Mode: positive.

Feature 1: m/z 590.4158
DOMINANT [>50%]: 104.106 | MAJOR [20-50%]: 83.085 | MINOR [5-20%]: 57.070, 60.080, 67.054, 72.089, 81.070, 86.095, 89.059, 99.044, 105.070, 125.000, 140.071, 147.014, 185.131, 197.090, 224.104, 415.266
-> Ion C29H62NNaO7P+, likely [M+Na]+ of C29H62NO7P; structure open. This scan alone may not settle the call. (p = 0.83). Retention time: 5.7 min.
Peak assignments: 57.070 C4H9+ | 60.080 C3H10N+ | 67.054 C5H7+ | 81.070 C6H9+ | 83.085 C6H11+ | 99.044 C5H7O2+ | 104.106 C5H14NO+ | 105.070 C8H9+ | 140.071 C7H10NO2+
Possible structures (probability): CCCCCCCCCCCCCCCCCCC(COCC(O)COP(=O)([O-])OCC[N+](C)(C)C)OC as [M+Na]+ (in silico) (0.07) | CCCCCCCCCCCCCCCCCCOCC(OC)C(COP(=O)(O)OCC[N+](C)(C)C)OC as [M+Na]+ (0.06) | not listed (0.87)

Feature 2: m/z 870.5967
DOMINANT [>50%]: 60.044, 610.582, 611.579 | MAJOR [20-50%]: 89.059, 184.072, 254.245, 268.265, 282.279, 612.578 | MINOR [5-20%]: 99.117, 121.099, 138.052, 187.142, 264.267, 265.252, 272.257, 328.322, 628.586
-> Low-mass fragments fit 99.117 C7H15+, 89.059 C4H9O2+, 60.044 C2H6NO+. Retention time: 5.7 min.

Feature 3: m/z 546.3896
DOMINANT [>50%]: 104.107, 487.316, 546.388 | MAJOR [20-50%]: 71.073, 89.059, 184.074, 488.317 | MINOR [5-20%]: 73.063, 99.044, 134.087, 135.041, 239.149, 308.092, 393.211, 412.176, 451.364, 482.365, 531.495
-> Ion C27H58NNaO6P+, likely [M+Na]+ of C27H58NO6P; structure open. (p = 0.90). Retention time: 5.7 min.
Peak assignments: 99.044 C5H7O2+ | 104.107 C5H14NO+ | 487.316 C24H49NaO6P+ (loss of C3H9N) | 546.388 C27H58NNaO6P+ (precursor)
Possible structures for C27H58NO6P [M+Na]+ (probability): Edelfosine, CCCCCCCCCCCCCCCCCCOCC(COP(=O)([O-])OCC[N+](C)(C)C)OC (0.49) | PC(O-1:0/O-18:0), CCCCCCCCCCCCCCCCCCOC(COC)COP(=O)([O-])OCC[N+](C)(C)C (0.03) | not listed (0.48)

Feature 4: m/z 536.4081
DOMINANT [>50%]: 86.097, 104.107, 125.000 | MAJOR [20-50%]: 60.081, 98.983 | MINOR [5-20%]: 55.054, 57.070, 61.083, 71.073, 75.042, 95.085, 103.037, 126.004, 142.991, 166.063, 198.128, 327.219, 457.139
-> Ion C28H59NO6P+, likely [M+H]+ of C28H58NO6P; structure open. Likely class: Glycerophospholipids. (p = 0.85). Retention time: 5.7 min.
Peak assignments: 55.054 C4H7+ | 57.070 C4H9+ | 60.081 C3H10N+ | 86.097 C5H12N+ | 95.085 C7H11+ | 104.107 C5H14NO+ | 125.000 C2H6O4P+ | 166.063 C5H13NO3P+ | 198.128 C14H16N+
Possible structures for C28H58NO6P [M+H]+ (probability): CCCCCCCCCCCCCCCCCCOCC(CP(=O)([O-])OCC[N+](C)(C)C)OC(C)=O (0.06) | CCCCCCCCCCCCC=CCCCCCOCC(COP(=O)([O-])OCC[N+](C)(C)C)OC (0.05) | not listed (0.89)

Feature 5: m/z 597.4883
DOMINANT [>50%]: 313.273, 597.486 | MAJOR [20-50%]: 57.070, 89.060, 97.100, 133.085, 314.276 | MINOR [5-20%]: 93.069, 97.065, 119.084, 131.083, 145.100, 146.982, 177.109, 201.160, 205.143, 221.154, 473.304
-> The ion is C39H65O4+. This scan alone may not settle the call. (p = 0.91). Retention time: 5.7 min.
Peak assignments: 57.070 C4H9+ | 93.069 C7H9+ | 97.065 C6H9O+ | 145.100 C11H13+ | 205.143 C10H21O4+ | 221.154 C14H21O2+ | 313.273 C19H37O3+ | 597.486 C39H65O4+ (precursor)

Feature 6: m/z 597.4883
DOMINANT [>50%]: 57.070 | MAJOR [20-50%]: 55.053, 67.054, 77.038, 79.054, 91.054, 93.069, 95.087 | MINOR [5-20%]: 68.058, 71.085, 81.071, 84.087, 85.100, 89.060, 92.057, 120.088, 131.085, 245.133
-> The ion is C39H65O4+. This scan alone may not settle the call. (p = 0.91). Retention time: 5.7 min.
Peak assignments: 55.053 C4H7+ | 57.070 C4H9+ | 67.054 C5H7+ | 71.085 C5H11+ | 77.038 C6H5+ | 79.054 C6H7+ | 85.100 C6H13+ | 91.054 C7H7+ | 131.085 C10H11+ | 245.133 C19H17+

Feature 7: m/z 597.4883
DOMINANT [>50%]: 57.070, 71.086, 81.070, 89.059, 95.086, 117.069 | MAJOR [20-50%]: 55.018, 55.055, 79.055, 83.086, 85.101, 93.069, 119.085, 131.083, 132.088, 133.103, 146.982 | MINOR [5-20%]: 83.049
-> Best ion formula, uncertain: C39H65O4+. (p = 0.69). Retention time: 5.8 min.
Peak assignments: 55.018 C3H3O+ | 55.055 C4H7+ | 57.070 C4H9+ | 71.086 C5H11+ | 79.055 C6H7+ | 81.070 C6H9+ | 83.049 C5H7O+ | 83.086 C6H11+ | 85.101 C6H13+ | 93.069 C7H9+ | 95.086 C7H11+ | 119.085 C9H11+

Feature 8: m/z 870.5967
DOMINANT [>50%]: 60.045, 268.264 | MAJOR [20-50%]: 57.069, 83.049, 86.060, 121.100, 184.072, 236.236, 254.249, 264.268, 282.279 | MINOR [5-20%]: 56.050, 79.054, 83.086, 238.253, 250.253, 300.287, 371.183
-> Low-mass fragments fit 121.100 C9H13+, 86.060 C4H8NO+, 83.086 C6H11+, 79.054 C6H7+, 60.045 C2H6NO+, 57.069 C4H9+, 56.050 C3H6N+. Retention time: 5.8 min.

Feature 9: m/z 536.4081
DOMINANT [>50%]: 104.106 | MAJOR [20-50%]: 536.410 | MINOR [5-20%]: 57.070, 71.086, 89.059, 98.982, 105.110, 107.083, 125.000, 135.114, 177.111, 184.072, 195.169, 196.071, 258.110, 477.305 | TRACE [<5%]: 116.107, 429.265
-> Likely the lipid LPC O-20:1 (C28H58NO6P, [M+H]+). (p = 0.75). Retention time: 5.8 min.
Peak assignments: 57.070 C4H9+ | 71.086 C5H11+ | 104.106 C5H14NO+ | 116.107 C6H14NO+ | 125.000 C2H6O4P+ | 258.110 C8H21NO6P+ | 536.410 C28H59NO6P+ (precursor)

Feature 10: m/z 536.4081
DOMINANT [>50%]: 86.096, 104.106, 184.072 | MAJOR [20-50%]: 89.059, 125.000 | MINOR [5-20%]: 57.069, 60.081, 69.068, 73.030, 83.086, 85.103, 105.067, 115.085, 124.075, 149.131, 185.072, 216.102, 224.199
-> A weak lead: LPC O-20:1, C28H58NO6P, [M+H]+. (p = 0.58). Retention time: 5.8 min.
Peak assignments: 57.069 C4H9+ | 60.081 C3H10N+ | 83.086 C6H11+ | 86.096 C5H12N+ | 104.106 C5H14NO+ | 124.075 C7H10NO+ | 125.000 C2H6O4P+

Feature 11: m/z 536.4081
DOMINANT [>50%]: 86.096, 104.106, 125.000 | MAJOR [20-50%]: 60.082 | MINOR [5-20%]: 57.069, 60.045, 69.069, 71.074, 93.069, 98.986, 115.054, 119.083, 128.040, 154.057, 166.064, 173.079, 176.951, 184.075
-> Ion C28H59NO6P+, likely [M+H]+ of C28H58NO6P; structure open. Likely class: Glycerophospholipids. (p = 0.88). Retention time: 5.8 min.
Peak assignments: 57.069 C4H9+ | 60.045 C2H6NO+ | 60.082 C3H10N+ | 69.069 C5H9+ | 86.096 C5H12N+ | 104.106 C5H14NO+ | 115.054 C9H7+ | 125.000 C2H6O4P+ | 166.064 C5H13NO3P+
Possible structures for C28H58NO6P [M+H]+ (probability): CCCCCCCCCCCCCCCCCCOCC(CP(=O)([O-])OCC[N+](C)(C)C)OC(C)=O (0.06) | CCCCCCCCCCCCC=CCCCCCOCC(COP(=O)([O-])OCC[N+](C)(C)C)OC (0.05) | not listed (0.89)

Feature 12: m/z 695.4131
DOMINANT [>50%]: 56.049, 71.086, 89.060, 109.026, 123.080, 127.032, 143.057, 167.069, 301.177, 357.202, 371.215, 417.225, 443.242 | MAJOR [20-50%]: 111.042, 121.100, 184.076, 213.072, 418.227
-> Low-mass fragments fit 89.060 C4H9O2+, 71.086 C5H11+, 56.049 C3H6N+. Retention time: 5.8 min.

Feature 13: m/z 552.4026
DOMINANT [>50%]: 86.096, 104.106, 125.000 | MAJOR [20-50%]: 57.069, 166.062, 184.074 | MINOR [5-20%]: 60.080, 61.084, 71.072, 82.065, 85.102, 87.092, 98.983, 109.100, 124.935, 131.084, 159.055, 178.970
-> A weak lead: LPC 20:0, C28H58NO7P, [M+H]+. (p = 0.58). Retention time: 5.8 min.
Peak assignments: 57.069 C4H9+ | 60.080 C3H10N+ | 82.065 C5H8N+ | 85.102 C6H13+ | 86.096 C5H12N+ | 104.106 C5H14NO+ | 125.000 C2H6O4P+ | 166.062 C5H13NO3P+

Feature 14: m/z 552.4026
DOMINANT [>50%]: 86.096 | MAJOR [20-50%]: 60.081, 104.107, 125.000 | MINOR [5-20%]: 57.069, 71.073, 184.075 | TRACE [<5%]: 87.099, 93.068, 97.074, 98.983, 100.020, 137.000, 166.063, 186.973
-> A weak lead: LPC 20:0, C28H58NO7P, [M+H]+. (p = 0.60). Retention time: 5.8 min.
Peak assignments: 57.069 C4H9+ | 60.081 C3H10N+ | 86.096 C5H12N+ | 104.107 C5H14NO+ | 125.000 C2H6O4P+ | 166.063 C5H13NO3P+

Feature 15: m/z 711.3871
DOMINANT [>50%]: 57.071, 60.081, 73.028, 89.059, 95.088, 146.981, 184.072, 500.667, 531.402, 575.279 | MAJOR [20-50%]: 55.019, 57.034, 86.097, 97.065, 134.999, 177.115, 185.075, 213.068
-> Low-mass fragments fit 97.065 C6H9O+, 89.059 C4H9O2+, 86.097 C5H12N+, 73.028 C3H5O2+, 60.081 C3H10N+, 57.071 C4H9+, 57.034 C3H5O+. Retention time: 5.8 min.

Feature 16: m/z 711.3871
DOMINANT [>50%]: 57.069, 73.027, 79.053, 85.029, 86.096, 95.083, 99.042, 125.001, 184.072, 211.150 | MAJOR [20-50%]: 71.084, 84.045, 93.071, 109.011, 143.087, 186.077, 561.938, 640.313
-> Low-mass fragments fit 86.096 C5H12N+, 85.029 C4H5O2+, 84.045 C4H6NO+, 79.053 C6H7+. Retention time: 5.8 min.

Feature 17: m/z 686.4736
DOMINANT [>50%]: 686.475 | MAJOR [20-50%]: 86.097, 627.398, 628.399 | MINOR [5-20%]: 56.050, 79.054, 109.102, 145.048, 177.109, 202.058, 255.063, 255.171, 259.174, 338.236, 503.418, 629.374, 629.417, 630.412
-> Best ion formula, uncertain: C35H70NNaO8P+. Likely class: Glycerophospholipids. (p = 0.58). Retention time: 5.8 min.
Peak assignments: 56.050 C3H6N+ | 79.054 C6H7+ | 86.097 C5H12N+ | 109.102 C8H13+ | 145.048 C4H10NaO4+ | 627.398 C32H61NaO8P+ (loss of C3H9N) | 629.417 C32H63NaO8P+ (loss of C3H7N) | 630.412 C31H62NNaO8P+ (loss of C4H8) | 686.475 C35H70NNaO8P+ (precursor)
Possible structures for C35H70NO8P [M+Na]+ (probability): CCCCCCCCCCCCCC(=O)OCC(OC(=O)CCCCCCCCCCCCC)OP(=O)([O-])OCC[N+](C)(C)C (0.10) | not listed (0.90)

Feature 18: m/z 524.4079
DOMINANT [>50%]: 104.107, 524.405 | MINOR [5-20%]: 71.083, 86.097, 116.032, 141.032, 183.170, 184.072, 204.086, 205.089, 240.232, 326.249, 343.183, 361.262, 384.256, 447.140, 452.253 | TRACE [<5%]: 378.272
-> Likely the lipid LPC O-19:0 (C27H58NO6P, [M+H]+). (p = 0.75). Retention time: 5.8 min.
Peak assignments: 86.097 C5H12N+ | 104.107 C5H14NO+ | 141.032 C3H10O4P+ | 240.232 C15H30NO+ | 524.405 C27H59NO6P+ (precursor)

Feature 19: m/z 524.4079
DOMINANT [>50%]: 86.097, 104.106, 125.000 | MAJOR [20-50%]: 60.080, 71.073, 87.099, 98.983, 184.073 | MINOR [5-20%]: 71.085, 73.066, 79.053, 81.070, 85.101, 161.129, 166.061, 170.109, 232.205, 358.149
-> Ion C27H59NO6P+, likely [M+H]+ of C27H58NO6P; structure open. (p = 0.76). Retention time: 5.8 min.
Peak assignments: 60.080 C3H10N+ | 71.085 C5H11+ | 81.070 C6H9+ | 85.101 C6H13+ | 86.097 C5H12N+ | 104.106 C5H14NO+ | 125.000 C2H6O4P+ | 232.205 C16H26N+
Possible structures for C27H58NO6P [M+H]+ (probability): Edelfosine, CCCCCCCCCCCCCCCCCCOCC(COP(=O)([O-])OCC[N+](C)(C)C)OC (0.27) | not listed (0.73)

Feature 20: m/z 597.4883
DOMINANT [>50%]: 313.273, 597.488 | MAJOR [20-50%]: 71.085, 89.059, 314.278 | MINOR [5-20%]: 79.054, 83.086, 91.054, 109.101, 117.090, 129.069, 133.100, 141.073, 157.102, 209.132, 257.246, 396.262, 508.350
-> Best ion formula, uncertain: C39H65O4+. (p = 0.60). Retention time: 5.9 min.
Peak assignments: 71.085 C5H11+ | 79.054 C6H7+ | 83.086 C6H11+ | 91.054 C7H7+ | 109.101 C8H13+ | 117.090 C6H13O2+ | 129.069 C10H9+ | 157.102 C12H13+ | 209.132 C16H17+ | 313.273 C19H37O3+ | 597.488 C39H65O4+ (precursor)

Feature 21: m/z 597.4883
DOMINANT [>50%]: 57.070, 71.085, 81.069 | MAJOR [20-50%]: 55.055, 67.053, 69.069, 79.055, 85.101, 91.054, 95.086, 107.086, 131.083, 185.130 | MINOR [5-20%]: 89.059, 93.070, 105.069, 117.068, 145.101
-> Best ion formula, uncertain: C39H65O4+. This scan alone may not settle the call. (p = 0.89). Retention time: 5.9 min.
Peak assignments: 55.055 C4H7+ | 57.070 C4H9+ | 67.053 C5H7+ | 69.069 C5H9+ | 71.085 C5H11+ | 79.055 C6H7+ | 81.069 C6H9+ | 85.101 C6H13+ | 91.054 C7H7+ | 93.070 C7H9+ | 95.086 C7H11+ | 105.069 C8H9+ | 107.086 C8H11+ | 145.101 C11H13+

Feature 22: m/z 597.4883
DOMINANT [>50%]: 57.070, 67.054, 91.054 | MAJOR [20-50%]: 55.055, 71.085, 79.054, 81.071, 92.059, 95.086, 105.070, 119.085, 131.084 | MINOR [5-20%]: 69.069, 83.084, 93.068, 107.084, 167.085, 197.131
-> Best ion formula, uncertain: C39H65O4+. (p = 0.58). Retention time: 5.9 min.
Peak assignments: 55.055 C4H7+ | 57.070 C4H9+ | 67.054 C5H7+ | 69.069 C5H9+ | 71.085 C5H11+ | 79.054 C6H7+ | 91.054 C7H7+ | 95.086 C7H11+ | 105.070 C8H9+ | 119.085 C9H11+ | 167.085 C13H11+

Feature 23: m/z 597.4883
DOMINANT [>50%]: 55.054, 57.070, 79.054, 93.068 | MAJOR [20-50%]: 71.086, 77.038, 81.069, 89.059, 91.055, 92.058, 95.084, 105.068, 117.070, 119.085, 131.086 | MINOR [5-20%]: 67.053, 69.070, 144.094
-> Best ion formula, uncertain: C39H65O4+. (p = 0.63). Retention time: 5.9 min.
Peak assignments: 55.054 C4H7+ | 57.070 C4H9+ | 67.053 C5H7+ | 69.070 C5H9+ | 71.086 C5H11+ | 77.038 C6H5+ | 79.054 C6H7+ | 91.055 C7H7+ | 117.070 C9H9+ | 119.085 C9H11+ | 131.086 C10H11+

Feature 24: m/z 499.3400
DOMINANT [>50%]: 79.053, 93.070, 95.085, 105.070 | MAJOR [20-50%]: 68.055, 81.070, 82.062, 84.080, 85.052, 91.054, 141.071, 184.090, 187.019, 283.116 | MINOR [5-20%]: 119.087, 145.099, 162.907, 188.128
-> Low-mass fragments fit 105.070 C8H9+, 95.085 C7H11+, 93.070 C7H9+, 91.054 C7H7+, 84.080 C5H10N+, 81.070 C6H9+, 79.053 C6H7+. Retention time: 5.9 min.

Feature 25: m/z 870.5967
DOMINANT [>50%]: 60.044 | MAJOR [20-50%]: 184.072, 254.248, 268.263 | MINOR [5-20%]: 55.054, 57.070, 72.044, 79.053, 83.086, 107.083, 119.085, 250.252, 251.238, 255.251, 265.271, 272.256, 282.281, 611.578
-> Low-mass fragments fit 119.085 C9H11+, 83.086 C6H11+, 72.044 C3H6NO+, 60.044 C2H6NO+, 57.070 C4H9+, 55.054 C4H7+. Retention time: 5.9 min.

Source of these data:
Species: Tunicata
Mass spectrometer: 6545 Q-TOF LC/MS
Study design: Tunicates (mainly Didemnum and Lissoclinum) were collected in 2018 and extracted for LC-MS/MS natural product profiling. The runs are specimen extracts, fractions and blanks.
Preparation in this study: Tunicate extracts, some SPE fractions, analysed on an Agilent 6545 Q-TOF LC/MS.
Method: Agilent 6545 Q-TOF LC/MS
Material: tunicate
Title: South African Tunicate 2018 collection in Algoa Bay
